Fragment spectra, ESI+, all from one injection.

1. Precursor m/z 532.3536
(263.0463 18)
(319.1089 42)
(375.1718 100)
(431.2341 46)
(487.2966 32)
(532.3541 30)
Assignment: Ion formula probably C24H54NO9S+. This scan alone may not settle the call. It comes off at 360 s.

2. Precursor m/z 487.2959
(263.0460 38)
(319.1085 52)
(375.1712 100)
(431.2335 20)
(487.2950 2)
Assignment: [M+H]+ of C29H43O4P; best candidate, uncertain: CC(C)(C)c1cc2c(c(C(C)(C)C)c1)OP(=O)(O)Oc1c(cc(C(C)(C)C)cc1C(C)(C)C)C2. Likely class: Organic phosphoric acids and derivatives. It comes off at 356 s.
Chance of each structure for C29H43O4P [M+H]+: CC(C)(C)c1cc2c(c(C(C)(C)C)c1)OP(=O)(O)Oc1c(cc(C(C)(C)C)cc1C(C)(C)C)C2, p=0.54 | CC(C)(C)c1ccc2c(C(C)(C)C)c1Cc1c(C(C)(C)C)ccc(c1C(C)(C)C)OP(=O)(O)O2, p=0.04 | COP1(=O)Oc2c(cc(C(C)(C)C)cc2C(C)(C)C)-c2cc(C(C)(C)C)cc(C(C)(C)C)c2O1, p=0.04 | CC(C)(C)c1cc2c(c(C(C)(C)C)c1)Cc1c(cc(C(C)(C)C)cc1C(C)(C)C)OP(=O)(O)O2, p=0.04 | other, p=0.34
Peak assignments: 263.0460 = C13H12O4P+ | 319.1085 = C17H20O4P+ | 375.1712 = C21H28O4P+ | 431.2335 = C25H36O4P+ loss of C4H8 | 487.2950 = C29H44O4P+ (precursor)

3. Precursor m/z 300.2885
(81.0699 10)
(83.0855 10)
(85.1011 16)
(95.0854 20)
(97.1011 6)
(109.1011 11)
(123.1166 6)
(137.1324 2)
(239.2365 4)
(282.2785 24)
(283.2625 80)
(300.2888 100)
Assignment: [M+H]+ of C18H37NO2; probably Palmitoylethanolamide, CCCCCCCCCCCCCCCC(=O)NCCO or a near isomer. Likely class: Organonitrogen compounds. It comes off at 353 s.
Chance of each structure for C18H37NO2 [M+H]+: Palmitoylethanolamide, CCCCCCCCCCCCCCCC(=O)NCCO, p=0.76 | 2-aminoethyl hexadecanoate, CCCCCCCCCCCCCCCC(=O)OCCN, p=0.04 | other, p=0.20
Peak assignments: 81.0699 = C6H9+ | 83.0855 = C6H11+ | 85.1011 = C6H13+ | 95.0854 = C7H11+ | 97.1011 = C7H13+ | 109.1011 = C8H13+ | 123.1166 = C9H15+ | 239.2365 = C16H31O+ loss of C2H7NO | 282.2785 = C18H36NO+ loss of H2O | 283.2625 = C18H35O2+ loss of NH3 | 300.2888 = C18H38NO2+ (precursor)

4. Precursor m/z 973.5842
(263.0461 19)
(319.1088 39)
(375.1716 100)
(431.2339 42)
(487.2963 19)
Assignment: Ion formula probably C58H87O8P2+. It comes off at 356 s.
Chance of each structure for C29H43O4P [2M+H]+: CC(C)(C)c1cc2c(c(C(C)(C)C)c1)OP(=O)(O)Oc1c(cc(C(C)(C)C)cc1C(C)(C)C)C2, p=0.30 | other, p=0.70
Peak assignments: 263.0461 = C13H12O4P+ | 319.1088 = C17H20O4P+ | 375.1716 = C21H28O4P+

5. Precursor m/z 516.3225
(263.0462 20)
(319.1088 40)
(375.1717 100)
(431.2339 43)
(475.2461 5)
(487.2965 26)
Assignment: Ion formula probably C32H42N3O3+. This scan alone may not settle the call. It comes off at 359 s.
Peak assignments: 319.1088 = C19H15N2O3+ | 375.1717 = C23H23N2O3+ | 431.2339 = C27H31N2O3+ loss of C5H11N | 487.2965 = C31H39N2O3+ loss of CH3N

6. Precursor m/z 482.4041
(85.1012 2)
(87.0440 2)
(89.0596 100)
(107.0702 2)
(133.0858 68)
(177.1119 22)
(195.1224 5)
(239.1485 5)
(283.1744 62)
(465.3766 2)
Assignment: Ion C25H56NO7+, likely [M+NH4]+ of C25H52O7; structure open. Likely class: Organooxygen compounds. It comes off at 359 s.
Chance of each structure for C25H52O7 [M+NH4]+: CCCCCCCCCCCCCOCCOCCOCCOCCOCCOCCO, p=0.27 | CCCCCCCCCCCC(C)OCCOCCOCCOCCOCCOCCO (in silico), p=0.08 | other, p=0.65
Peak assignments: 195.1224 = C8H19O5+ | 239.1485 = C10H23O6+ | 283.1744 = C12H27O7+

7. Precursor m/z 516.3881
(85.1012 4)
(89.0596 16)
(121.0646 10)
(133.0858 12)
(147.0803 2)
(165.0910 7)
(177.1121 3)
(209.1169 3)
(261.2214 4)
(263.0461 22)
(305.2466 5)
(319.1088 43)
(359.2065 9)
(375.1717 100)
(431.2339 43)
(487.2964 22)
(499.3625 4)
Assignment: Ion C28H54NO7+, likely [M+NH4]+ of C28H50O7; structure open. Much of the strong signal is not assigned to this ion. It comes off at 354 s.

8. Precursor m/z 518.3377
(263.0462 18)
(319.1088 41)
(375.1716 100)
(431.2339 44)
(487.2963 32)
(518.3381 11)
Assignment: Precursor loses CH5N to 487.2963. Tentative formulas, best first: C30H49NO4P+ 0.35. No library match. It comes off at 355 s.

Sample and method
Organism: Homo sapiens
MS platform: Q Exactive
Method: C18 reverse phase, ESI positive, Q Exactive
Clinical group: no disease reported
Extract: methanol-water (1:1)
Material: tooth powder
Study: phase2 1000 teeth
